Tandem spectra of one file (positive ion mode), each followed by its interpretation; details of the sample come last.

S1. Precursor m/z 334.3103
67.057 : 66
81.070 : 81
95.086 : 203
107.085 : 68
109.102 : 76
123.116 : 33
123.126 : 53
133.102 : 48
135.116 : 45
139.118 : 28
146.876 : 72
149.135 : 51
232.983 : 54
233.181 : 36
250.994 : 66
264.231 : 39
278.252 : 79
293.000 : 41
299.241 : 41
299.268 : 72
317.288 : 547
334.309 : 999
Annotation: Low-mass fragments fit 133.102 C10H13+, 109.102 C8H13+, 107.085 C8H11+, 95.086 C7H11+, 81.070 C6H9+. Retention time: 3.6 min.

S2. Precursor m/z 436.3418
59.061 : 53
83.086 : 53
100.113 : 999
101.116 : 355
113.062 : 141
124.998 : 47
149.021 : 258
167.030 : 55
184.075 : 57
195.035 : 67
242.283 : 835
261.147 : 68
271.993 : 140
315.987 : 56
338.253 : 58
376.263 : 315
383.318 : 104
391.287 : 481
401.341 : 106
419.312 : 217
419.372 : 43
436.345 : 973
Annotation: Best ion formula, uncertain: C26H46NO4+. This scan alone may not settle the call. Retention time: 3.9 min.

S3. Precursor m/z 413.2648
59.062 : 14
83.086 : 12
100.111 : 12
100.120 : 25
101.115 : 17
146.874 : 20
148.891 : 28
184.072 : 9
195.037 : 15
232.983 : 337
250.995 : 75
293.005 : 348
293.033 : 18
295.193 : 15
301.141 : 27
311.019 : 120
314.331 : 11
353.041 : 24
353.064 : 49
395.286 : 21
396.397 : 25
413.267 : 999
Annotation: Best ion formula, uncertain: C24H38NaO4+. Retention time: 3.9 min.

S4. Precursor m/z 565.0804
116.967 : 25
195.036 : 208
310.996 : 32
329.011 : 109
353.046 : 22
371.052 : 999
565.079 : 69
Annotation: Formula candidates: C27H22N2O8PS+ (100% of fragment height). Retention time: 3.9 min.

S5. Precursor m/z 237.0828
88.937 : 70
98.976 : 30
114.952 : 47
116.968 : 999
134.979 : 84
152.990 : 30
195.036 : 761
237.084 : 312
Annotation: Probably not a sample metabolite as such: calcium adduct ion, CaC8H21O3S+. Retention time: 4.8 min.

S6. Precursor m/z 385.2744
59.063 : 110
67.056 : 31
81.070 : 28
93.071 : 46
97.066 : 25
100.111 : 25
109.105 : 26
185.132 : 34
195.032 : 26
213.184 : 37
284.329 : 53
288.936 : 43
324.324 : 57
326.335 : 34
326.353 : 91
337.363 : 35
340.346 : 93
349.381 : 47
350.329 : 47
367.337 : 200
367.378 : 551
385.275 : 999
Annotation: Ion formula C25H37O3+; adduct and structure open. May be an in-source fragment. Retention time: 4.9 min.

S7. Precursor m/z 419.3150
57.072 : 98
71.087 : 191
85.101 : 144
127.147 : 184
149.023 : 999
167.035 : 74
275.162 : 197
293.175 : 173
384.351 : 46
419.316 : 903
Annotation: Best ion formula, uncertain: C26H43O4+. The call may need more than this one scan. Retention time: 4.9 min.

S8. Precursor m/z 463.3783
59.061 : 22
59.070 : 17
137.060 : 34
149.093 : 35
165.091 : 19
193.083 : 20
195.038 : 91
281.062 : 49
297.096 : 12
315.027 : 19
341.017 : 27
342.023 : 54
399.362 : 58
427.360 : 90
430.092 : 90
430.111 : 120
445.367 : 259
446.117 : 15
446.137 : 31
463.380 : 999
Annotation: Best ion formula, uncertain: C29H51O4+. Retention time: 5.1 min.

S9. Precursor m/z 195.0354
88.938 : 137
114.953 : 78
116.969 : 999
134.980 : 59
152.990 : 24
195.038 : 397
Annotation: Reads as inorganic or metal-containing ion. Retention time: 7.8 min.

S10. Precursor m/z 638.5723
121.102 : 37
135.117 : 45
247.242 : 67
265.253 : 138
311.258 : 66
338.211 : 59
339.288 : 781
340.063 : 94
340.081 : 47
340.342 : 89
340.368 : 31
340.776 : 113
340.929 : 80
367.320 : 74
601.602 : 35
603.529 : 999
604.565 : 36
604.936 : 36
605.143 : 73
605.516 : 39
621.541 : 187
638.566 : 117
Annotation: Ion formula C39H76NO5+; adduct and structure open. This scan alone may not settle the call. Retention time: 8.0 min.

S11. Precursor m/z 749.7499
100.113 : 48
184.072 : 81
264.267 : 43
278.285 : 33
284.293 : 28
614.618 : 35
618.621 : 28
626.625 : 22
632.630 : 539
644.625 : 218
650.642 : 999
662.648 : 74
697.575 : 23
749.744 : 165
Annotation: Formula candidates: C48H97N2O3+ (39% of fragment height); C53H97O+ (37% of fragment height). Retention time: 8.7 min.

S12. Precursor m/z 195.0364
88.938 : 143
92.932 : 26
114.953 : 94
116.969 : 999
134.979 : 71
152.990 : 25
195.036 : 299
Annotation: Reads as inorganic or metal-containing ion. Retention time: 8.9 min.

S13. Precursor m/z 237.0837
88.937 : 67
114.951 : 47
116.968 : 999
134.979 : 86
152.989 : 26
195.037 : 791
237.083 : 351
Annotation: Probably not a sample metabolite as such: calcium adduct ion, CaC8H21O3S+. Retention time: 8.9 min.

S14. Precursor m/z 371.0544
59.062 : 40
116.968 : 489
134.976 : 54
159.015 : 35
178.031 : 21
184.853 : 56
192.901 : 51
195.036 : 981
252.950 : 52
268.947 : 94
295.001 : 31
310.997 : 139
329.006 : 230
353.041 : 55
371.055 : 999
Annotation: Reads as metal adduct ion. Retention time: 9.2 min.

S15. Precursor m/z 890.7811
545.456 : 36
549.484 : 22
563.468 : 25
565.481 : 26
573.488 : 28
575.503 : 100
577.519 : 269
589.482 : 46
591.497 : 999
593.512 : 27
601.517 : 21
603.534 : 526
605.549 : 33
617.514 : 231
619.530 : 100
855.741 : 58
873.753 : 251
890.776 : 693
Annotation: Best ion formula, uncertain: C55H104NO7+. Retention time: 9.6 min.

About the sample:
Sample origin: Homo sapiens
This injection: method: positive mode QTOF; material: cultured liver cells; strain: HepG2
Dataset: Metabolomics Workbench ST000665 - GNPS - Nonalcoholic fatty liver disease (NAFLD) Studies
